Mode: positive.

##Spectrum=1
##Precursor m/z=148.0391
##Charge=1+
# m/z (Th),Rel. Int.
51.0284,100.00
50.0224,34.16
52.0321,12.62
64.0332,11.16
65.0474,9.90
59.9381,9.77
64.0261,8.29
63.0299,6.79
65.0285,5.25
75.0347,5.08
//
Ion formula C8H6NO2+; adduct and structure open. A better scan would help confirm this. Some main peaks are unassigned, so the spectrum may be mixed. RT 65 s.

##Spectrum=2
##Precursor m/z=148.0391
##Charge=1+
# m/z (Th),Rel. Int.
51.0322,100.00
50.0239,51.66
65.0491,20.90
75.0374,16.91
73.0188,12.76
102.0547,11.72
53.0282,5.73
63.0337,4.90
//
Ion formula C8H6NO2+; adduct and structure open. A better scan would help confirm this. RT 64 s.

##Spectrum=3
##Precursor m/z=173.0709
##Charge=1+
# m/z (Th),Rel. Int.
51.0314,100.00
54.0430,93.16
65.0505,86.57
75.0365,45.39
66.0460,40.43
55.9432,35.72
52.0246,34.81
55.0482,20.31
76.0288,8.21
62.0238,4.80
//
Ion formula C10H9N2O+; adduct and structure open. A better scan would help confirm this. Some main peaks are unassigned, so the spectrum may be mixed. RT 63 s.

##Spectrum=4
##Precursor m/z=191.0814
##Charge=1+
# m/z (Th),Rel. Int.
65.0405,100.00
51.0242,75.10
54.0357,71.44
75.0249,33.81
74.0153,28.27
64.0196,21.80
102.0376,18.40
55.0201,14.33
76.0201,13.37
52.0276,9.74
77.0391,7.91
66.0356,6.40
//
Ion formula C10H11N2O2+; adduct and structure open. This ion alone may not settle the call. Some main peaks are unassigned, so the spectrum may be mixed. RT 62 s.

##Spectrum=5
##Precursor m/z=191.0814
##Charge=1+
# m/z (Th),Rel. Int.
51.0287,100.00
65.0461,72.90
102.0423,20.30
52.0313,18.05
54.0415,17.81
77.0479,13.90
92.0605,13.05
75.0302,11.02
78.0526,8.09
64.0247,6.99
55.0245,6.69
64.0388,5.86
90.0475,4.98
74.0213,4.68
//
Ion formula C10H11N2O2+; adduct and structure open. A better scan would help confirm this. RT 63 s.

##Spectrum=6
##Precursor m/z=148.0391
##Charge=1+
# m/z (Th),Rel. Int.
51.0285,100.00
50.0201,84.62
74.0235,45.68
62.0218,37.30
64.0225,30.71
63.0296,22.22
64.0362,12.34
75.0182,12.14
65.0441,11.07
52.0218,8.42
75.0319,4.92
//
Ion formula C8H6NO2+; adduct and structure open. A better scan would help confirm this. Some main peaks are unassigned, so the spectrum may be mixed. RT 64 s.

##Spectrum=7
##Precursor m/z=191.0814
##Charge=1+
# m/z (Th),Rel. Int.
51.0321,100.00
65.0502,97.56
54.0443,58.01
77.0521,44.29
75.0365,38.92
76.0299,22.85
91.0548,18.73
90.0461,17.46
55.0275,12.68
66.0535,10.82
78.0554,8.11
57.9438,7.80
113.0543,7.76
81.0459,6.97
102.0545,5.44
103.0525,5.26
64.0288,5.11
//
Ion formula C10H11N2O2+; adduct and structure open. A better scan would help confirm this. Some main peaks are unassigned, so the spectrum may be mixed. RT 65 s.

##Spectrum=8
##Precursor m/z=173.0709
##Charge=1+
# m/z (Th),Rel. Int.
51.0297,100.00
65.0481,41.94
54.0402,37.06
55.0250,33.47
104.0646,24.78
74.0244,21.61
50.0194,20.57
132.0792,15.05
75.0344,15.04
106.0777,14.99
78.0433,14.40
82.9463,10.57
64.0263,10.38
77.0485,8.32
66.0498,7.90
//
Tentative composition C10H9N2O+. A better scan would help confirm this. Some main peaks are unassigned, so the spectrum may be mixed. RT 68 s.

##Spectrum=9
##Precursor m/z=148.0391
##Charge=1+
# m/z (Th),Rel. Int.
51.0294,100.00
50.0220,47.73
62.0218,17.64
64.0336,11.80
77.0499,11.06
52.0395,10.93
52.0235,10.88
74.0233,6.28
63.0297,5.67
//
Ion formula C8H6NO2+; adduct and structure open. A better scan would help confirm this. Some main peaks are unassigned, so the spectrum may be mixed. RT 63 s.

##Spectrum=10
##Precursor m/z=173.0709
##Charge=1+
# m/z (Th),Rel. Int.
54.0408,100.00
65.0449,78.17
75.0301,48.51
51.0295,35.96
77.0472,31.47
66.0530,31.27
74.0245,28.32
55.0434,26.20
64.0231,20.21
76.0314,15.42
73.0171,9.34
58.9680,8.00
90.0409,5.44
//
Ion formula C10H9N2O+; adduct and structure open. A better scan would help confirm this. Some main peaks are unassigned, so the spectrum may be mixed. RT 64 s.

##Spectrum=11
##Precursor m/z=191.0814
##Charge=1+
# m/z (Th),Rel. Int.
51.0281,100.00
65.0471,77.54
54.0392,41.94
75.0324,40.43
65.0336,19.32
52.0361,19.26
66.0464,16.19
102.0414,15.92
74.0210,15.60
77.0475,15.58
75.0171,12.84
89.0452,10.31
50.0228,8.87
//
Ion formula C10H11N2O2+; adduct and structure open. A better scan would help confirm this. RT 64 s.

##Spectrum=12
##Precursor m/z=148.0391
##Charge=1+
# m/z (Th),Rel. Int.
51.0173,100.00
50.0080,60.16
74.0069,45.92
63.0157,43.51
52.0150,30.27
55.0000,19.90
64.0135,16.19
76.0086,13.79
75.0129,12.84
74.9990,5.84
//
Tentative composition C8H6NO2+. Some main peaks are unassigned, so the spectrum may be mixed. RT 66 s.

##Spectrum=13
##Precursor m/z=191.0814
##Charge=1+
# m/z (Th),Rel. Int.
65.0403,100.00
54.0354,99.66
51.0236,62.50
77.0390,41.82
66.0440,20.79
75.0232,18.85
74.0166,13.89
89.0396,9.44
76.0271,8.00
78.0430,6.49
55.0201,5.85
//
Tentative composition C10H11N2O2+. This ion alone may not settle the call. Some main peaks are unassigned, so the spectrum may be mixed. RT 62 s.

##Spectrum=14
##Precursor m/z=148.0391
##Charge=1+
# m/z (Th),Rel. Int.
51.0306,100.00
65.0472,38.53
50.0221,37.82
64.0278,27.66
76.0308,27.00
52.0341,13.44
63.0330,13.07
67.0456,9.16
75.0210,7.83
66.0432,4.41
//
Ion formula C8H6NO2+; adduct and structure open. A better scan would help confirm this. RT 68 s.

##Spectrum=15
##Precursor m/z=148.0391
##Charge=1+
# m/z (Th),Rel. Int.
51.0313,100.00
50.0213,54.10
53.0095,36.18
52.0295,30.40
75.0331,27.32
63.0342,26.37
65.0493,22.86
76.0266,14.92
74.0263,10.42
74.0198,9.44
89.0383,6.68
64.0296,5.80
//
Ion formula C8H6NO2+; adduct and structure open. A better scan would help confirm this. Some main peaks are unassigned, so the spectrum may be mixed. RT 69 s.

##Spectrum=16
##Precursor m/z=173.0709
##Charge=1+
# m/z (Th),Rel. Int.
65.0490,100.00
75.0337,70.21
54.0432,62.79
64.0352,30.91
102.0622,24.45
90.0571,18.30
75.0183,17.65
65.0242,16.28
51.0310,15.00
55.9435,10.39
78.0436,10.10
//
Ion formula C10H9N2O+; adduct and structure open. A better scan would help confirm this. Some main peaks are unassigned, so the spectrum may be mixed. RT 65 s.

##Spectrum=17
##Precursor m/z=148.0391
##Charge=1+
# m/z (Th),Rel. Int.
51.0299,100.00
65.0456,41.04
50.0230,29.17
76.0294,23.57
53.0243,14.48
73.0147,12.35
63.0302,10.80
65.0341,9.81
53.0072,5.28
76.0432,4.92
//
Ion formula C8H6NO2+; adduct and structure open. A better scan would help confirm this. Some main peaks are unassigned, so the spectrum may be mixed. RT 68 s.

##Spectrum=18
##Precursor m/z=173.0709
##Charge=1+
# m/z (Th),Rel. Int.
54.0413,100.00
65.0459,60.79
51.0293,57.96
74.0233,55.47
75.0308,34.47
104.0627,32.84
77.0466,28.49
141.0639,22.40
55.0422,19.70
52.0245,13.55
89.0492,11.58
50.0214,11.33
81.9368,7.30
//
Ion formula C10H9N2O+; adduct and structure open. A better scan would help confirm this. Some main peaks are unassigned, so the spectrum may be mixed. RT 65 s.

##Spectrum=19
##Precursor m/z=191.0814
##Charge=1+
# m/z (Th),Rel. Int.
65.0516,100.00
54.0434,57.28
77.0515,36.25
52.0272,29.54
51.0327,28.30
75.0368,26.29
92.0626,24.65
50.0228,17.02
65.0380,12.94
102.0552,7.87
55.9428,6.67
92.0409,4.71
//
Ion formula C10H11N2O2+; adduct and structure open. A better scan would help confirm this. Some main peaks are unassigned, so the spectrum may be mixed. RT 64 s.

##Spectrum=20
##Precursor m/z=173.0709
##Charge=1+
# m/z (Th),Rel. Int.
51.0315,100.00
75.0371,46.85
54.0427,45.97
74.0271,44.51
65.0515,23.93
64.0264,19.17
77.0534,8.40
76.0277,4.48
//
Ion formula C10H9N2O+; adduct and structure open. A better scan would help confirm this. Some main peaks are unassigned, so the spectrum may be mixed. RT 65 s.

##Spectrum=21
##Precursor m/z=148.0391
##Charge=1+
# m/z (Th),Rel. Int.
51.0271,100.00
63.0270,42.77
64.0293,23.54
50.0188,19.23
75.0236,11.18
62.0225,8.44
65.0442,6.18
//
Ion formula C8H6NO2+; adduct and structure open. A better scan would help confirm this. Some main peaks are unassigned, so the spectrum may be mixed. RT 69 s.

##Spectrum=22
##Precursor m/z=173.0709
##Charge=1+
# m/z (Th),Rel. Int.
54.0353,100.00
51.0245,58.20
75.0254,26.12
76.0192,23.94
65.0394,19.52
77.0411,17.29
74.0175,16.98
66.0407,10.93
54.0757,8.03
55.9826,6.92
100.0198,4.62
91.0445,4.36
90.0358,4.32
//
C10H9N2O+; most likely C10H8N2O as [M+H]+. No structure assigned. A better scan would help confirm this. RT 61 s.
Peak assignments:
- m/z 65.0394 C5H5+ loss of C5H4N2O
- m/z 54.0353 C3H4N+ loss of C7H5NO

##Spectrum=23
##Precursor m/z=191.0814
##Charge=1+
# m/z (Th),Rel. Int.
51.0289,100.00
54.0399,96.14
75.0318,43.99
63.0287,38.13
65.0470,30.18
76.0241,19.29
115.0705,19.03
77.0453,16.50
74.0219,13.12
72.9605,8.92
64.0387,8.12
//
Ion formula C10H11N2O2+; adduct and structure open. A better scan would help confirm this. Some main peaks are unassigned, so the spectrum may be mixed. RT 65 s.

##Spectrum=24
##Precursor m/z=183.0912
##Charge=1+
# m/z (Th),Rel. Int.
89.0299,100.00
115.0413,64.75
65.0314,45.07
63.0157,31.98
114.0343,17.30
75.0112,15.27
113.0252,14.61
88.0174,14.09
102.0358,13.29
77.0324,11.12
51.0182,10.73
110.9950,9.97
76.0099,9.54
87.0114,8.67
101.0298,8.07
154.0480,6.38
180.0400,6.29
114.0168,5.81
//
Tentative composition C12H11N2+. A better scan would help confirm this. Some main peaks are unassigned, so the spectrum may be mixed. RT 66 s.

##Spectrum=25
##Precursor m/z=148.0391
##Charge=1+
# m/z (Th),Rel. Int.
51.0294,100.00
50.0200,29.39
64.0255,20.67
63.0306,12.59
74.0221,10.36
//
Ion formula C8H6NO2+; adduct and structure open. A better scan would help confirm this. Some main peaks are unassigned, so the spectrum may be mixed. RT 70 s.

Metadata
Source: Antarctic bacteria
Mass spectrometer: Agilent QTOF
Sample: medium: ISP4
Data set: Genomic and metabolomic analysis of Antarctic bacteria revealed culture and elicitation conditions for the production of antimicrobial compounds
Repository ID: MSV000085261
